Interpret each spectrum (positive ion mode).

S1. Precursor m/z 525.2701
major (> 33 %): [301.2181 [C20H29O2+], 313.2180 [C21H29O2+], 295.2075 [C21H27O+], 331.2279 [C21H31O3+]]
moderate (8–33 %): [283.2075 [C20H27O+], 319.2291 [C20H31O3+], 253.1964 [C19H25+], 302.2212, 314.2214, 271.2071 [C19H27O+], 296.2105, 277.1970 [C21H25+], 267.2120 [C20H27+], 227.1817 [C17H23+]]
Annotation?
Ion C27H41O10+, likely [M+H]+ of C27H40O10; structure open. RT = 243 s.
Ranked candidates for C27H40O10 [M+H]+: CC12CC(=O)C3C(CCC4CC(O)CCC43C)C1CCC2C(=O)COC1OC(C(=O)O)C(O)C(O)C1O (8%); CC12CC(=O)C3C(CCC4CC(OC5OC(C(=O)O)C(O)C(O)C5O)CCC43C)C1CCC2C(=O)CO (7%); CC12CCC(=O)CC1CCC1C2CCC2(C)C1CCC2(O)C(=O)COC1OC(C(=O)O)C(O)C(O)C1O (in silico) (3%); other (82%)

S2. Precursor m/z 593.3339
major (> 33 %): [344.1742, 343.1670 [C19H23N2O4+], 593.3332 [C33H45N4O6+ (precursor)]]
moderate (8–33 %): [345.1773, 468.2504 [C26H34N3O5+], 469.2565]
minor (≤ 8 %): [591.3184, 470.2607]
Annotation?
Ion C33H45N4O6+, likely [M+H]+ of C33H44N4O6; structure open. RT = 247 s.
Ranked candidates for C33H44N4O6 [M+H]+: CCC1=C(C)C(=O)NC1CC1=NC(=Cc2[nH]c(CC3NC(=O)C(CC)C3C)c(C)c2CCC(=O)O)C(CCC(=O)O)=C1C (in silico) (12%); CCC=C(C)C(Cc1[nH]c(C=C2N=C(CC3NC(=O)C(C)=C3CC)C(C)=C2CCC(=O)O)c(CCC(=O)O)c1C)NC=O (4%); other (84%)

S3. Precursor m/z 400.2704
major (> 33 %): [161.1341 [C12H17+], 400.2713 [C21H38NO6+ (precursor)], 121.1021 [C9H13+]]
moderate (8–33 %): [133.1028 [C10H13+], 197.1549 [C12H21O2+], 105.0711 [C8H9+], 144.1032 [C7H14NO2+], 93.0703 [C7H9+], 162.1366, 119.0873 [C9H11+], 179.1444 [C12H19O+], 97.0656 [C6H9O+]]
minor (≤ 8 %): [109.1016 [C8H13+], 95.0856 [C7H11+]]
What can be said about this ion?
A weak lead: CAR 14:2;O2, C21H37NO6, [M+H]+. RT = 238 s

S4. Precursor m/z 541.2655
major (> 33 %): [329.2126 [C21H29O3+], 347.2233 [C21H31O4+]]
moderate (8–33 %): [311.2021 [C21H27O2+], 348.2265, 330.2155, 299.2027 [C20H27O2+], 269.1911 [C19H25O+], 149.1339 [C11H17+], 271.2069 [C19H27O+], 293.1917 [C21H25O+], 225.1667 [C17H21+], 243.1761 [C17H23O+], 253.1971 [C19H25+], 317.2133 [C20H29O3+]]
What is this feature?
Tentatively CC12CCC(OC3OC(C(=O)O)C(O)C(O)C3O)CC1CCC1C2C(=O)CC2(C)C1CCC2(O)C(=O)CO or a related isomer (C27H40O11, [M+H]+). Class: Steroids and steroid derivatives. RT = 247 s.
Ranked candidates for C27H40O11 [M+H]+: CC12CCC(OC3OC(C(=O)O)C(O)C(O)C3O)CC1CCC1C2C(=O)CC2(C)C1CCC2(O)C(=O)CO (33%); CC12CCC(O)CC1CCC1C2C(=O)CC2(C)C1CCC2(O)C(=O)COC1OC(C(=O)O)C(O)C(O)C1O (23%); other (44%)

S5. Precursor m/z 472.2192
major (> 33 %): [165.0917 [C10H13O2+]]
moderate (8–33 %): [345.1827, 166.0952, 141.0178 [C6H5O4+], 295.1895 [C17H27O4+]]
minor (≤ 8 %): [279.1541, 261.1479 [C16H21O3+], 277.1062 [C15H17O5+], 293.1759 [C17H25O4+], 109.1014 [C8H13+], 145.1039, 159.1193, 259.0983 [C15H15O4+], 470.2699]
Identity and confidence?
Tentative composition C22H34NO10+. A better scan would help confirm this. RT = 236 s.
Ranked candidates for C22H30O10 [M+NH4]+: alpha-CEHC glucuronide, Cc1c(C)c2c(c(C)c1OC1OC(C(=O)O)C(O)C(O)C1O)CCC(C)(CCC(=O)O)O2 (13%); other (87%)

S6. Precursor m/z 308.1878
major (> 33 %): [85.0288 [C4H5O2+], 147.0815 [C10H11O+]]
moderate (8–33 %): [165.0922 [C10H13O2+], 249.1135 [C14H17O4+], 144.1031 [C7H14NO2+], 123.1176 [C9H15+], 123.0449 [C7H7O2+]]
minor (≤ 8 %): [308.1872 [C17H26NO4+ (precursor)], 81.0701 [C6H9+], 157.0508 [C7H9O4+], 148.0850]
Identity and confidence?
Ion C17H26NO4+, likely [M+H]+ of C17H25NO4; structure open. RT = 236 s.
Ranked candidates for C17H25NO4 [M+H]+: CC(C)c1ccc(C(=O)OC(CC(=O)[O-])C[N+](C)(C)C)cc1 (in silico) (13%); CCCc1ccc(C(=O)OC(CC(=O)[O-])C[N+](C)(C)C)cc1 (in silico) (4%); other (83%)

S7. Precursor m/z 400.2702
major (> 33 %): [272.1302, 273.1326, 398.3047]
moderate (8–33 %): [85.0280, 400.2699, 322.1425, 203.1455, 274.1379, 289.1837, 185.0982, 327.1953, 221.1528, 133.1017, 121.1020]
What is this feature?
Composition C21H38NO6+; not identified further. A better scan would help confirm this. Much of the strong signal is not assigned to this ion. RT = 269 s

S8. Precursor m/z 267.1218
major (> 33 %): [151.0760 [C9H11O2+], 175.0769 [C11H11O2+]]
moderate (8–33 %): [170.0621, 153.0558 [C8H9O3+], 267.1250 [C14H19O5+ (precursor)], 152.0800, 77.0051, 123.0819 [C8H11O+], 145.1030 [C11H13+]]
minor (≤ 8 %): [133.0662 [C9H9O+], 159.1201, 157.1008 [C12H13+], 105.0701 [C8H9+], 107.0479]
Annotation?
Tentative composition C14H19O5+. RT = 224 s

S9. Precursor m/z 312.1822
major (> 33 %): [85.0285 [C4H5O2+], 123.0814 [C8H11O+], 312.1817 [C16H26NO5+ (precursor)]]
moderate (8–33 %): [169.0877 [C9H13O3+], 144.1023 [C7H14NO2+], 197.0819 [C10H13O4+], 253.1081 [C13H17O5+]]
minor (≤ 8 %): [124.0845, 109.0672, 86.0325, 149.0615 [C9H9O2+]]
Identity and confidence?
Tentative composition C16H26NO5+. RT = 220 s

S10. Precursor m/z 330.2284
major (> 33 %): [109.1017 [C8H13+], 330.2283 [C17H32NO5+ (precursor)]]
moderate (8–33 %): [127.1126 [C8H15O+], 144.1031 [C7H14NO2+], 85.0285 [C4H5O2+]]
minor (≤ 8 %): [110.1054, 67.0543 [C5H7+], 271.1557 [C14H23O5+]]
What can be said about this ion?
Ion C17H32NO5+, likely [M+H]+ of C17H31NO5; structure open. RT = 231 s

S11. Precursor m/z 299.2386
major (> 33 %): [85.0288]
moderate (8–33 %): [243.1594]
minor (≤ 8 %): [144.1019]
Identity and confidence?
Composition C21H31O+; not identified further. A better scan would help confirm this. Much of the strong signal is not assigned to this ion. RT = 265 s

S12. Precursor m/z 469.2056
major (> 33 %): [293.1735 [C15H26NaO4+]]
moderate (8–33 %): [294.1778, 291.1585]
minor (≤ 8 %): [295.1848]
Annotation?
Tentative composition C21H34NaO10+. RT = 233 s

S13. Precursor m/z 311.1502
major (> 33 %): [197.0824 [C10H13O4+]]
moderate (8–33 %): [154.0630, 170.0962, 182.0597, 151.0770 [C9H11O2+], 169.0881 [C9H13O3+], 198.0864, 126.0939, 184.1131, 309.1310]
minor (≤ 8 %): [149.0597 [C9H9O2+], 83.0862 [C6H11+], 119.0878, 159.1154]
Identity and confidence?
Ion C16H23O6+, likely [M+H]+ of C16H22O6; structure open. RT = 217 s

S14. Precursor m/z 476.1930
major (> 33 %): [215.0717 [C13H11O3+], 300.1613 [C18H22NO3+], 302.1761 [C18H24NO3+], 281.2285 [C21H29+], 299.2388, 112.0764 [C6H10NO+]]
moderate (8–33 %): [169.0647 [C12H9O+], 303.1749 [C22H23O+], 216.0740, 187.0762 [C12H11O2+], 197.0593 [C13H9O2+], 189.1294 [C13H17O+], 301.1640, 282.2313]
Identity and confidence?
Ion C24H30NO9+, likely [M+H]+ of C24H29NO9; structure open. A better scan would help confirm this. RT = 257 s

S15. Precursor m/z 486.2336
major (> 33 %): [177.0920 [C11H13O2+], 275.1656 [C17H23O3+], 137.0609 [C8H9O2+], 257.1544 [C17H21O2+]]
moderate (8–33 %): [229.0876 [C14H13O3+], 163.0753 [C10H11O2+], 141.0182 [C6H5O4+], 178.0948, 201.0940, 247.1715 [C16H23O2+], 169.0658 [C12H9O+], 276.1685, 412.2828, 153.0558 [C8H9O3+]]
What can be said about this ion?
Ion C23H36NO10+, likely [M+NH4]+ of C23H32O10; structure open. RT = 263 s

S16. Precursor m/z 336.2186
major (> 33 %): [85.0287 [C4H5O2+], 147.1177 [C11H15+]]
moderate (8–33 %): [336.2181 [C19H30NO4+ (precursor)], 105.0706 [C8H9+], 277.1447 [C16H21O4+], 144.1027 [C7H14NO2+], 157.0511 [C7H9O4+], 175.1128 [C12H15O+], 119.0866 [C9H11+], 91.0543 [C7H7+], 133.0662 [C9H9O+]]
minor (≤ 8 %): [133.1022 [C10H13+], 86.0315, 109.0657 [C7H9O+]]
What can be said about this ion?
A weak lead: CAR 12:4, C19H29NO4, [M+H]+. RT = 257 s

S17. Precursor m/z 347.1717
major (> 33 %): [135.1180 [C10H15+], 107.0861 [C8H11+], 141.0193 [C6H5O4+], 153.1277 [C10H17O+]]
moderate (8–33 %): [93.0704 [C7H9+], 95.0865 [C7H11+], 114.1285, 159.0298 [C6H7O5+], 108.0898, 81.0698 [C6H9+], 345.1806, 113.0243 [C5H5O3+], 137.1337 [C10H17+], 136.1220]
Identity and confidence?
Ion C16H27O8+, likely [M+H]+ of C16H26O8; structure open. RT = 215 s

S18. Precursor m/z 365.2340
major (> 33 %): [329.2130 [C21H29O3+], 225.1644, 243.1772 [C17H23O+], 149.1332 [C11H17+], 175.1131 [C12H15O+], 311.2007 [C21H27O2+], 121.0661 [C8H9O+], 269.1920 [C19H25O+], 161.0969 [C11H13O+], 159.0828 [C11H11O+], 347.2227 [C21H31O4+], 293.1936 [C21H25O+], 299.2049 [C20H27O2+], 135.0824 [C9H11O+]]
Identity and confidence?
Tentatively Tetrahydrocortisone, CC12CCC(O)CC1CCC1C2C(=O)CC2(C)C1CCC2(O)C(=O)CO or a related isomer (C21H32O5, [M+H]+). Class: Steroids and steroid derivatives. RT = 241 s.
Ranked candidates for C21H32O5 [M+H]+: Tetrahydrocortisone, CC12CCC(O)CC1CCC1C2C(=O)CC2(C)C1CCC2(O)C(=O)CO (34%); 3a,11b,21-Trihydroxy-20-oxo-5b-pregnan-18-al, CC12CCC(O)CC1CCC1C2C(O)CC2(C=O)C(C(=O)CO)CCC12 (13%); CC12C(=O)CC(O)CC1CCC1C2CCC2(C)C1CCC2(O)C(=O)CO (10%); other (43%)

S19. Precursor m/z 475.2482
major (> 33 %): [475.2480 [C22H39N2O7S+ (precursor)], 253.1458 [C14H21O4+], 85.0285 [C4H5O2+]]
moderate (8–33 %): [151.1134 [C10H15O+], 122.0277 [C3H8NO2S+], 169.1240 [C10H17O2+], 144.1021 [C7H14NO2+], 130.0875 [C6H12NO2+], 164.0406, 256.1559 [C13H22NO4+], 175.0388 [C10H7O3+], 254.1474, 123.1184 [C9H15+], 298.2025 [C16H28NO4+]]
Identity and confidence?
Ion C22H39N2O7S+, likely [M+H]+ of C22H38N2O7S; structure open. RT = 244 s.
Ranked candidates for C22H38N2O7S [M+H]+: CCCCCC=CC(CC(=O)OC(CC(=O)[O-])C[N+](C)(C)C)SCC(NC(C)=O)C(=O)O (in silico) (17%); other (83%)

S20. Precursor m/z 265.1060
major (> 33 %): [165.0560 [C9H9O3+], 203.1082 [C13H15O2+]]
moderate (8–33 %): [151.0405 [C8H7O3+], 207.1026 [C12H15O3+], 189.0909 [C12H13O2+], 161.0972 [C11H13O+], 149.0983 [C10H13O+], 147.0459 [C9H7O2+], 185.0986 [C13H13O+], 175.1122 [C12H15O+]]
minor (≤ 8 %): [119.0497 [C8H7O+], 166.0593, 147.0815 [C10H11O+], 121.0658 [C8H9O+]]
Identity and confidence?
Tentative composition C14H17O5+. A better scan would help confirm this. RT = 211 s

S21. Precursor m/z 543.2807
major (> 33 %): [331.2285 [C21H31O3+], 271.2072 [C19H27O+], 313.2181 [C21H29O2+]]
moderate (8–33 %): [141.0189 [C6H5O4+], 253.1968 [C19H25+], 332.2320, 295.2070 [C21H27O+], 283.2076 [C20H27O+], 272.2109, 159.0303 [C6H7O5+], 314.2216, 161.0977 [C11H13O+]]
minor (≤ 8 %): [349.2389 [C21H33O4+], 254.2005]
What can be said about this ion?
Tentatively Cortolone-3-glucuronide, CC12CC(OC3OC(C(=O)O)C(O)C(O)C3O)CCC1CCC1C2C(=O)CC2(C)C1CCC2(O)C(O)CO or a related isomer (C27H42O11, [M+H]+). Class: Steroids and steroid derivatives. RT = 239 s.
Ranked candidates for C27H42O11 [M+H]+: CC12CCC(OC3OC(C(=O)O)C(O)C(O)C3O)CC1CCC1C2C(=O)CC2(C)C1CCC2(O)C(O)CO (23%); Cortolone-3-glucuronide, CC12CC(OC3OC(C(=O)O)C(O)C(O)C3O)CCC1CCC1C2C(=O)CC2(C)C1CCC2(O)C(O)CO (13%); CC12CCC(O)CC1CCC1C2C(O)CC2(C)C1CCC2(O)C(=O)COC1OC(C(=O)O)C(O)C(O)C1O (5%); other (59%)

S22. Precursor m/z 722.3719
major (> 33 %): [546.3411 [C29H49NNaO7+]]
moderate (8–33 %): [547.3443, 722.3710 [C35H57NNaO13+ (precursor)]]
minor (≤ 8 %): [548.3462, 528.3306]
Annotation?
Ion C35H57NNaO13+, likely [M+Na]+ of C35H57NO13; structure open. This ion alone may not settle the call. RT = 260 s

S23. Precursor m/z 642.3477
major (> 33 %): [412.2850 [C26H38NO3+], 337.2531 [C24H33O+]]
moderate (8–33 %): [413.2891, 430.2942, 319.2431 [C24H31+], 227.1444 [C16H19O+], 338.2580, 209.1339 [C16H17+], 159.1173 [C12H15+]]
minor (≤ 8 %): [431.2975, 147.1185 [C11H15+], 414.2917, 158.0833 [C7H12NO3+], 199.1491 [C15H19+]]
Best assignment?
Tentatively CC(CCC(=O)NCC(=O)O)C1CCC2C3C(O)CC4CC(OC5OC(C(=O)O)C(O)C(O)C5O)CCC4(C)C3CC(O)C12C or a related isomer (C32H51NO12, [M+H]+). Class: Steroids and steroid derivatives. RT = 231 s.
Ranked candidates for C32H51NO12 [M+H]+: CC(CCC(=O)NCC(=O)O)C1CCC2C3C(O)CC4CC(OC5OC(C(=O)O)C(O)C(O)C5O)CCC4(C)C3CC(O)C12C (41%); CC(CCC(=O)NCC(=O)O)C1CCC2C3C(O)CC4CC(O)CCC4(C)C3CC(OC3OC(C(=O)O)C(O)C(O)C3O)C12C (in silico) (4%); CC(CCC(=O)NCC(=O)O)C1CCC2C3CCC4CC(OC5OC(C(=O)O)C(O)C(O)C5O)CC(O)C4(C)C3CC(O)C12C (4%); other (51%)

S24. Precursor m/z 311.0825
major (> 33 %): [156.0780 [C6H10N3O2+ (piece *Nc1cc(OC)nc(OC)n1)], 156.0127 [C6H6NO2S+ (piece *S(=O)(=O)c1ccc(N)cc1)], 108.0450 [C6H6NO+]]
moderate (8–33 %): [92.0497 [C6H6N+ (piece *c1ccc(N)cc1)], 311.0822 [C12H15N4O4S+ (precursor)], 245.1048 [C12H13N4O2+], 154.0623 [C6H8N3O2+ (piece *Nc1cc(OC)nc(OC)n1)], 85.0289 [C4H5O2+], 173.0597, 218.0242 [C6H8N3O4S+ (piece *S(=O)(=O)Nc1cc(OC)nc(OC)n1)]]
minor (≤ 8 %): [155.0699, 157.0810, 167.1078 [C10H15O2+], 230.0816]
What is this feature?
Likely Sulfadimethoxine, COc1cc(NS(=O)(=O)c2ccc(N)cc2)nc(OC)n1 (C12H14N4O4S, [M+H]+). Class: Benzene and substituted derivatives. RT = 234 s.
Ranked candidates for C12H14N4O4S [M+H]+: Sulfadimethoxine, COc1cc(NS(=O)(=O)c2ccc(N)cc2)nc(OC)n1 (79%); sulphamoprine, COc1cc(OC)nc(NS(=O)(=O)c2ccc(N)cc2)n1 (9%); Sulfadoxine, COc1ncnc(NS(=O)(=O)c2ccc(N)cc2)c1OC (5%); other (7%)

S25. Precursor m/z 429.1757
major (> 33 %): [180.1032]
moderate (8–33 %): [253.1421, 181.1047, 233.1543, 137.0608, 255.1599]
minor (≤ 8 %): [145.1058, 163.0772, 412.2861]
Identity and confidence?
Composition C18H30NaO10+; not identified further. A better scan would help confirm this. Much of the strong signal is not assigned to this ion. RT = 219 s

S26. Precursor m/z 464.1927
major (> 33 %): [288.1608 [C17H22NO3+], 203.0722 [C12H11O3+]]
moderate (8–33 %): [289.1620, 253.1970 [C19H25+], 137.0606 [C8H9O2+], 216.1032 [C13H14NO2+], 204.0760, 353.2477]
minor (≤ 8 %): [307.2436, 271.2063 [C19H27O+], 447.2412, 371.2552, 197.1349 [C15H17+], 245.1547 [C16H21O2+]]
What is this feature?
Ion C23H30NO9+, likely [M+H]+ of C23H29NO9; structure open. Class: Organooxygen compounds. RT = 249 s.
Ranked candidates for C23H29NO9 [M+H]+: COc1cc(C=CC=CC(=O)N2CCCCC2)ccc1OC1OC(C(=O)O)C(O)C(O)C1O (in silico) (20%); other (80%)

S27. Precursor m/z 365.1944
major (> 33 %): [269.1915, 123.0815 [C8H11O+], 121.0658 [C8H9O+], 147.1176 [C11H15+], 84.0815 [C5H10N+], 185.1352, 254.1600 [C14H24NOS+], 171.0849 [C9H15OS+]]
moderate (8–33 %): [145.1018 [C11H13+], 130.0872 [C6H12NO2+], 173.1333 [C13H17+], 219.0887 [C10H19OS2+], 161.1348 [C12H17+], 171.1159]
Annotation?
Ion C16H33N2O3S2+, likely [M+H]+ of C16H32N2O3S2; structure open. A better scan would help confirm this. RT = 230 s.
Ranked candidates for C16H32N2O3S2 [M+H]+: CSCCC(CCCCC(=O)NCCCCC(N)C(=O)O)SC (in silico) (13%); other (87%)

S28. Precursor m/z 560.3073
major (> 33 %): [313.2177, 295.2074 [C21H27O+], 331.2277 [C21H31O3+], 301.2181 [C20H29O2+]]
moderate (8–33 %): [253.1965 [C19H25+], 389.2320, 283.2061 [C20H27O+], 314.2213, 141.0193 [C6H5O4+], 296.2121, 332.2308, 271.2062 [C19H27O+], 277.1967 [C21H25+], 227.1812 [C17H23+]]
What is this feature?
Tentative composition C27H46NO11+. RT = 244 s.
Ranked candidates for C27H42O11 [M+NH4]+: CC12CCC(O)CC1CCC1C2C(O)CC2(C)C1CCC2(O)C(=O)COC1OC(C(=O)O)C(O)C(O)C1O (23%); CC12CCC(OC3OC(C(=O)O)C(O)C(O)C3O)CC1CCC1C2C(O)CC2(C)C1CCC2(O)C(=O)CO (5%); other (72%)

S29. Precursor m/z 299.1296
major (> 33 %): [107.0491 [C7H7O+], 133.0660 [C9H9O+], 145.0671 [C10H9O+], 85.0293 [C4H5O2+]]
moderate (8–33 %): [297.1699, 134.0665, 141.0732, 145.1030 [C11H13+], 131.0875 [C10H11+], 105.0704 [C8H9+], 147.1167 [C11H15+], 108.0525, 159.0802 [C11H11O+], 93.0720]
Annotation?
Likely Enterolactone, O=C1OCC(Cc2cccc(O)c2)C1Cc1cccc(O)c1 or a close isomer (C18H18O4, [M+H]+). RT = 228 s.
Ranked candidates for C18H18O4 [M+H]+: Enterolactone, O=C1OCC(Cc2cccc(O)c2)C1Cc1cccc(O)c1 (14%); other (86%)

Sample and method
Organism: Homo sapiens
MS platform: maXis
Preparation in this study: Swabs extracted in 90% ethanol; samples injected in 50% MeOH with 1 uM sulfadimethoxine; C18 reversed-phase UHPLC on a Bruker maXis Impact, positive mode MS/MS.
Material: urine
Method: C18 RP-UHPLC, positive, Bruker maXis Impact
Treatment: before probiotic supplement
Clinical group: pregnant
Data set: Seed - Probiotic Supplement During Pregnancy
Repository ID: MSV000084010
